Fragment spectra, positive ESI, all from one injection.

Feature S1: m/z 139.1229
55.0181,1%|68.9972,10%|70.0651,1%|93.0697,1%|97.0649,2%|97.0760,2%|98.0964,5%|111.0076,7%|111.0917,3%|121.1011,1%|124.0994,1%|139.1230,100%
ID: Ion formula probably C8H15N2+. Retention time: 2565 s.

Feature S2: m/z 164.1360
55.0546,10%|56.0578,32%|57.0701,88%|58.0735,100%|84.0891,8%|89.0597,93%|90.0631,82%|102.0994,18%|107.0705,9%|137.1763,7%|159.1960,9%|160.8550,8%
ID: No confident match or formula. Retention time: 2572 s.

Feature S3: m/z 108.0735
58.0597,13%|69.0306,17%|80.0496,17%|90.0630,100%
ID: The ion is C4H11O3+. What was isolated is the M+1 isotope of that ion. Retention time: 2558 s.

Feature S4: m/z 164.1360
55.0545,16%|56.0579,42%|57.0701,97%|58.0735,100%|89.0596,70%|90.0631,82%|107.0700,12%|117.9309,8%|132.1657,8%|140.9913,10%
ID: No annotation. Retention time: 2557 s.

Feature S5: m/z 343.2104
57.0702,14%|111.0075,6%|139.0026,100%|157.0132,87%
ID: Tentatively tributyl (Z)-prop-1-ene-1,2,3-tricarboxylate, CCCCOC(=O)C=C(CC(=O)OCCCC)C(=O)OCCCC or a related isomer (C18H30O6, [M+H]+). Confidence 0.53. Retention time: 2563 s.
Peak formulas, by exact mass: 157.0132 = C6H5O5+ | 111.0075 = C5H3O3+ | 57.0702 = C4H9+

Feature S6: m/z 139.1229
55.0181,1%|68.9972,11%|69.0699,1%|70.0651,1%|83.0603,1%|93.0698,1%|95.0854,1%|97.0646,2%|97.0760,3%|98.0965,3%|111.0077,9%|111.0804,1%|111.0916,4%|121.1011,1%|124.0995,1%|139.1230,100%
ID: Ion formula probably C8H15N2+. Retention time: 2558 s.

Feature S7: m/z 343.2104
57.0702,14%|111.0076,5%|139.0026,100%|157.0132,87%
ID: Tentatively tributyl (Z)-prop-1-ene-1,2,3-tricarboxylate, CCCCOC(=O)C=C(CC(=O)OCCCC)C(=O)OCCCC or a related isomer (C18H30O6, [M+H]+). Class: Carboxylic acids and derivatives. Confidence 0.53. Retention time: 2556 s.
Peak formulas, by exact mass: 157.0132 = C6H5O5+ | 111.0076 = C5H3O3+ | 57.0702 = C4H9+

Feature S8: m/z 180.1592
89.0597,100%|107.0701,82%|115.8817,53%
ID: Ion formula probably C8H22NO3+. Confidence 0.52. Retention time: 2562 s.
Peak formulas, by exact mass: 107.0701 = C4H11O3+ | 89.0597 = C4H9O2+

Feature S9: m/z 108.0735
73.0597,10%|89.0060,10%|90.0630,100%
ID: Ion formula probably C4H11O3+. What was isolated is the M+1 isotope of that ion. Retention time: 2573 s.

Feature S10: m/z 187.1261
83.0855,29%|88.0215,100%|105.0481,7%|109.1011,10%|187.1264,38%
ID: [M+H]+ of C9H18N2S, probably 3-cyclohexyl-1,1-dimethylthiourea, CN(C)C(=S)NC1CCCCC1. Confidence 0.74. Retention time: 2556 s.
Ranked candidates for C9H18N2S [M+H]+: 3-cyclohexyl-1,1-dimethylthiourea, CN(C)C(=S)NC1CCCCC1 (74%) | none of these (26%)
Peak formulas, by exact mass: 187.1264 = C9H19N2S+ precursor | 109.1011 = C8H13+ | 105.0481 = C3H9N2S+ | 88.0215 = C3H6NS+ | 83.0855 = C6H11+ (*C1CCCCC1)

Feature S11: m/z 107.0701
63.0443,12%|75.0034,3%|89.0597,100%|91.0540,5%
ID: [M+H]+ of C4H10O3, probably Diethylene glycol, OCCOCCO. Class: Organooxygen compounds. Confidence 0.71. Retention time: 2572 s.
Ranked candidates for C4H10O3 [M+H]+: Diethylene glycol, OCCOCCO (71%) | none of these (29%)
Peak formulas, by exact mass: 89.0597 = C4H9O2+ | 63.0443 = C2H7O2+

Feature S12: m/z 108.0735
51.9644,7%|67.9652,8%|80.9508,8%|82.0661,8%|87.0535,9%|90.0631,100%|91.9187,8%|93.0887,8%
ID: Ion formula probably C4H11O3+. What was isolated is the M+1 isotope of that ion. Retention time: 2566 s.

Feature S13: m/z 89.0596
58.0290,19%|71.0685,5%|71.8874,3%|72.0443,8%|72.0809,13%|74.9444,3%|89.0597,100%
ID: Ion formula probably C4H9O2+. Another ion of the same compound would help confirm this. Retention time: 2557 s.

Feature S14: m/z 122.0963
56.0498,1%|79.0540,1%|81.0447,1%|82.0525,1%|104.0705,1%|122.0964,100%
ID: Ion formula probably C8H12N+. Retention time: 2560 s.

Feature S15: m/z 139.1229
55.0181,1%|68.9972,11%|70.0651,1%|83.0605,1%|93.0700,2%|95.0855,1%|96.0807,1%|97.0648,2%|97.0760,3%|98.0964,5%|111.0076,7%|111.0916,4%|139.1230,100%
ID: Ion formula probably C8H15N2+. Retention time: 2572 s.

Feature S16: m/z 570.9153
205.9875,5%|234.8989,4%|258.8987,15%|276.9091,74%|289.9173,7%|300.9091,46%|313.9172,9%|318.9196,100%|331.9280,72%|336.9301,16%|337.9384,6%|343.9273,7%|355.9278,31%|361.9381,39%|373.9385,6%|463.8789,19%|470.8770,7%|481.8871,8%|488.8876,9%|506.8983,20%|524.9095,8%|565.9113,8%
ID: Reads as inorganic or metal-containing ion. Confidence 0.80. Retention time: 2563 s.

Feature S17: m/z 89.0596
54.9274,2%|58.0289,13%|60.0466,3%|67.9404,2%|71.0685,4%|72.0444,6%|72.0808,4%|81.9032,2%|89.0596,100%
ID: Ion formula probably C4H9O2+. Another ion of the same compound would help confirm this. Retention time: 2564 s.

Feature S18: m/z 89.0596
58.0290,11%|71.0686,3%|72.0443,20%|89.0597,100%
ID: Ion formula probably C4H9O2+. Another ion of the same compound would help confirm this. Retention time: 2572 s.

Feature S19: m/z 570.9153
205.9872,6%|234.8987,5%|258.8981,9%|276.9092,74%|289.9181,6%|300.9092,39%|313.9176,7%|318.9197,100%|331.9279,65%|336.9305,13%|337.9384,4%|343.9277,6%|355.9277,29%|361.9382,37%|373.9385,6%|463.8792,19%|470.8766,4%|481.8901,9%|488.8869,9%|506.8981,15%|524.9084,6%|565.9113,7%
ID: Reads as inorganic or metal-containing ion. Confidence 0.80. Retention time: 2570 s.

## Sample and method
Source: Mus musculus
Instrument: Thermo Exactive Plus Orbitrap
Time: 9 h
Treatment: cystine starvation
Method: HILIC, positive mode
Genotype: wild type
Material: bone marrow-derived macrophages
Sample: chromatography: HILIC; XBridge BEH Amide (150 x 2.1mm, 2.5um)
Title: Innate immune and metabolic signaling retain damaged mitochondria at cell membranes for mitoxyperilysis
